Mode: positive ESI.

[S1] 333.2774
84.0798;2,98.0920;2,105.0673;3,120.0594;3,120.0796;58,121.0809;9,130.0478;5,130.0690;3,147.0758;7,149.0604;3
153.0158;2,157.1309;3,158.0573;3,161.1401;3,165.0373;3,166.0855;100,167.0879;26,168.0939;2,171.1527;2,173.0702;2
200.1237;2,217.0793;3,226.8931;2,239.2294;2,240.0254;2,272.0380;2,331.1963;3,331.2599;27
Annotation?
By mass alone: 120.0796 C8H10N+. Possible markers: 120.0796 (phenylalanine immonium). Retention 1.1 min.

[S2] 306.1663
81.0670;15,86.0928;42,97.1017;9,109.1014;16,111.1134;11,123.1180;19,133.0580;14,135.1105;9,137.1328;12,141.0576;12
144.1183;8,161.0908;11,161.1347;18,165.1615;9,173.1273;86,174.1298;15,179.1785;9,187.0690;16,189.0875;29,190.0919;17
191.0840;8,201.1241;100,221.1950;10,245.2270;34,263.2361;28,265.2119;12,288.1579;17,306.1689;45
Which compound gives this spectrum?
Best ion formula, uncertain: C12H24N3O6+. A better scan would help confirm this. Retention 1.0 min.

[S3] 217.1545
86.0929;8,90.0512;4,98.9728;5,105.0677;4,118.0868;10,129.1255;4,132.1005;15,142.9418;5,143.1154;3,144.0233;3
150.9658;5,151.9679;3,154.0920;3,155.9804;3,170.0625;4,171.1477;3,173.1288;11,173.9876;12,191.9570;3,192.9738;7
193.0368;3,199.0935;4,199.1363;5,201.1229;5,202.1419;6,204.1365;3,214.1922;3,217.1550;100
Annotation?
Composition C10H21N2O3+; not identified further. A better scan would help confirm this. Retention 1.1 min.

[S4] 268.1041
119.0347;3,120.0796;17 = C8H10N+ (loss of C2H4N4O4),136.0605;100,137.0442;12,137.0608;8,138.0612;3,143.0825;2,152.0559;15 = C5H6N5O+ (loss of C5H8O3),153.0539;3,165.0551;4
248.1366;4,251.1518;3,266.1490;3,266.2579;4,268.1048;50 = C10H14N5O4+ (precursor)
Annotation?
Composition C10H14N5O4+; not identified further. A better scan would help confirm this. Retention 1.0 min.
Candidates for C10H13N5O4 [M+H]+, with the chance of each: 2'-Deoxyguanosine, N=c1nc(O)c2ncn(C3CC(O)C(CO)O3)c2[nH]1: 0.09 | Nc1nc(=O)c2ncn(C3OC(CO)CC3O)c2[nH]1: 0.07 | Oxetanocin G, N=c1nc(O)c2ncn(C3OC(CO)C3CO)c2[nH]1: 0.07 | other: 0.77

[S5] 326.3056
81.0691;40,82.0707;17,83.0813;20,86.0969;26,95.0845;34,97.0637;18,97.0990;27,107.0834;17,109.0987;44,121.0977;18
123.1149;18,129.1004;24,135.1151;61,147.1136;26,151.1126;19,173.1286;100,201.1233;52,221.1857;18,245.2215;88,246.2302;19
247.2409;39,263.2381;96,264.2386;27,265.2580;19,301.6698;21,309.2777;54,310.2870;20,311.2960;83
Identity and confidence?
Composition C20H40NO2+; not identified further. Some main peaks are unassigned, so the spectrum may be mixed. Retention 1.1 min.

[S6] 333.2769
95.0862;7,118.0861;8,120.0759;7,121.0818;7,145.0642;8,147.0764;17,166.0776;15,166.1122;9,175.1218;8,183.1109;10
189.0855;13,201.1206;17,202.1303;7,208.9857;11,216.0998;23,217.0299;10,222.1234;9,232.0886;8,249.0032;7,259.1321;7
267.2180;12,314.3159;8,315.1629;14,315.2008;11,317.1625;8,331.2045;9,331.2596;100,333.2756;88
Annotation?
By mass alone: 118.0861 C5H12NO2+. Retention 1.0 min.

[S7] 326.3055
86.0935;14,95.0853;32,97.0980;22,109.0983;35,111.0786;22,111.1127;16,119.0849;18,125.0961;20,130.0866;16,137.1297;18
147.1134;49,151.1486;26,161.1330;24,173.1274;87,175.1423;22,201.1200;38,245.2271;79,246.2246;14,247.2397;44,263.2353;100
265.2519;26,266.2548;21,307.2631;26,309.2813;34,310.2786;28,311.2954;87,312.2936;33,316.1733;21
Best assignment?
Composition C20H40NO2+; not identified further. A better scan would help confirm this. Retention 1.0 min.

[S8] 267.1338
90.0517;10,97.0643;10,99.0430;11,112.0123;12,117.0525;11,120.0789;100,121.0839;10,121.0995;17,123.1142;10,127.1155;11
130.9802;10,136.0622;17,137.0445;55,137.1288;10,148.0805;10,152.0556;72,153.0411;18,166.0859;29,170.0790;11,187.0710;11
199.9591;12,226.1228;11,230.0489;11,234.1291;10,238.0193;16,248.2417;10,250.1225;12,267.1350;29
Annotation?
Best ion formula, uncertain: C13H19N2O4+. A better scan would help confirm this. Some main peaks are unassigned, so the spectrum may be mixed. Retention 1.2 min.

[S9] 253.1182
86.0915;5,98.9755;6,117.0564;5,119.0456;9 = C3H7N2O3+ (loss of C9H10O),120.0783;19,121.0814;9,123.0464;7,127.0368;7,130.0852;8 = C6H12NO2+ (loss of C6H5NO2),136.0607;100 = C4H10NO4+ (loss of C8H7N)
137.0435;64,155.1205;6,163.0944;6,164.1050;6,165.0491;6,165.8809;5,166.0859;5 = C9H12NO2+ (loss of C3H5NO2),175.1210;13,182.0799;37 = C9H12NO3+ (loss of C3H5NO),190.0331;9
197.1343;5,201.1022;5,202.2279;8,207.0739;6,223.1038;5,235.1150;9,243.1369;5,253.1164;23 = C12H17N2O4+ (precursor)
Which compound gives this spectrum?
Best ion formula, uncertain: C12H17N2O4+. Retention 1.0 min.
Candidates for C12H16N2O4 [M+H]+, with the chance of each: CC(N)C(=O)NC(Cc1ccc(O)cc1)C(=O)O: 0.14 | other: 0.86

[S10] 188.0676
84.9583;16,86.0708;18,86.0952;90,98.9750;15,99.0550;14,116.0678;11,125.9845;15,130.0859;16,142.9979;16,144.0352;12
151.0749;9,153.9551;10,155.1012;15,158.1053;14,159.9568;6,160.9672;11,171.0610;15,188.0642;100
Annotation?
By mass alone: 99.0550 C4H7N2O+, 86.0708 C3H8N3+. Retention 1.1 min.

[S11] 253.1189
75.0417;5,81.0315;5,87.0520;4,101.1095;5,112.0868;4,117.0382;5,118.0838;5,120.0797;24 = C8H10N+ (loss of C4H7NO4),125.0292;6,128.0530;4
128.1070;5 = C7H14NO+ (loss of C5H3NO3),129.0644;5,129.1001;8,131.0653;4,135.9900;4,136.0603;100 = C4H10NO4+ (loss of C8H7N),137.0449;59,150.9742;4,165.0518;5,171.1397;5
182.0817;59,209.1225;5,214.0570;7,232.0150;5,232.1643;5,236.1191;5,240.1002;5,253.1170;22 = C12H17N2O4+ (precursor)
Best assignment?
C12H17N2O4+; most likely C12H16N2O4 as [M+H]+. No structure assigned. A better scan would help confirm this. Retention 1.0 min.

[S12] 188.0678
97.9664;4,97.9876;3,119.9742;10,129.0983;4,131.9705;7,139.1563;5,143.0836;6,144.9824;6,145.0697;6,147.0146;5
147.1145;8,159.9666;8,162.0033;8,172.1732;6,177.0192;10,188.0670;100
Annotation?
Best ion formula, uncertain: C9H11NNaO2+. Another ion of the same compound would help confirm this. Retention 1.2 min.

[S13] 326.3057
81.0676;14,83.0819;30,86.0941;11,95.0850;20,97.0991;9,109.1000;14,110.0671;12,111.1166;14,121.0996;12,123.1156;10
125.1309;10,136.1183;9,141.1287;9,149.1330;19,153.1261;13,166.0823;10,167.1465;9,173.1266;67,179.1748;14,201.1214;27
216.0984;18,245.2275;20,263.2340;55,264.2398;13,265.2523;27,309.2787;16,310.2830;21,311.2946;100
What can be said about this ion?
Composition C20H40NO2+; not identified further. Retention 1.0 min.

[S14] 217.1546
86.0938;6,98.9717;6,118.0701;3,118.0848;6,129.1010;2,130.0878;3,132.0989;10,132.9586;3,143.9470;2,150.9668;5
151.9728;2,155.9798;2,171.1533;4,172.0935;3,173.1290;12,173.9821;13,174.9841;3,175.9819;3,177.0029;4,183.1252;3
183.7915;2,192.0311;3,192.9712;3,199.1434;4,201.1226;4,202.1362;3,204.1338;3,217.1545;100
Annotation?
Composition C10H21N2O3+; not identified further. A better scan would help confirm this. Retention 1.0 min.

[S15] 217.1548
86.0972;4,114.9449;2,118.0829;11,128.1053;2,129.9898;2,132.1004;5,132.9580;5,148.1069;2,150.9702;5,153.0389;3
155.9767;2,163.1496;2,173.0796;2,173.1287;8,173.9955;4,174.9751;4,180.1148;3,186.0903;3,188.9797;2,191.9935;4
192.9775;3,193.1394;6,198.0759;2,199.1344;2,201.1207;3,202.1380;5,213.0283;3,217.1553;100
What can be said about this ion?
Composition C10H21N2O3+; not identified further. A better scan would help confirm this. Retention 1.0 min.

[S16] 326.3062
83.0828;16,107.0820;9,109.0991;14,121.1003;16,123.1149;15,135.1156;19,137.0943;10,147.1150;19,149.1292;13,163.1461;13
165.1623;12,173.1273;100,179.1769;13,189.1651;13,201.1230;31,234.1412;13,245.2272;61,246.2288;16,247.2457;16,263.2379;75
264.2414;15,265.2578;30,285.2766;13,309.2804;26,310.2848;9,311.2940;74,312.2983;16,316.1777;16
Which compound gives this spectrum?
Composition C20H40NO2+; not identified further. Some main peaks are unassigned, so the spectrum may be mixed. Retention 1.1 min.

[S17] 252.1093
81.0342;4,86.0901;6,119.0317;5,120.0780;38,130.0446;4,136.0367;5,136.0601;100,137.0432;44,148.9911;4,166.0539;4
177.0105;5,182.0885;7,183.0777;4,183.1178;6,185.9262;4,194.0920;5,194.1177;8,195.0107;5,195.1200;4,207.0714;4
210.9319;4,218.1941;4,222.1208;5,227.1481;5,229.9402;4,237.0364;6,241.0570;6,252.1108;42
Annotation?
C10H14N5O3+; most likely C10H13N5O3 as [M+H]+. No structure assigned. Retention 1.1 min.

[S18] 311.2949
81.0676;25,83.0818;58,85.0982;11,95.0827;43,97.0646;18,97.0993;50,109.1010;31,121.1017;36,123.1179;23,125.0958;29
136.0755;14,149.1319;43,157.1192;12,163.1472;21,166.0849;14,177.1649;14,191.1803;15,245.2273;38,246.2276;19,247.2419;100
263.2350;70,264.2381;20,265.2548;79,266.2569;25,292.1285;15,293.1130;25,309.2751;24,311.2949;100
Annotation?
Composition C20H39O2+; not identified further. A better scan would help confirm this. Retention 1.0 min.

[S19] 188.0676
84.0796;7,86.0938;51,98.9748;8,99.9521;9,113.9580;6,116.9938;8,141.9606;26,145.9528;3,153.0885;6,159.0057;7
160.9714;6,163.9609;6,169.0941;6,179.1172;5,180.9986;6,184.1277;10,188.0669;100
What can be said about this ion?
Composition C6H10N3O4+; not identified further. A better scan would help confirm this. Retention 1.1 min.

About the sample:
Species: Mus musculus
MS platform: maXis
Preparation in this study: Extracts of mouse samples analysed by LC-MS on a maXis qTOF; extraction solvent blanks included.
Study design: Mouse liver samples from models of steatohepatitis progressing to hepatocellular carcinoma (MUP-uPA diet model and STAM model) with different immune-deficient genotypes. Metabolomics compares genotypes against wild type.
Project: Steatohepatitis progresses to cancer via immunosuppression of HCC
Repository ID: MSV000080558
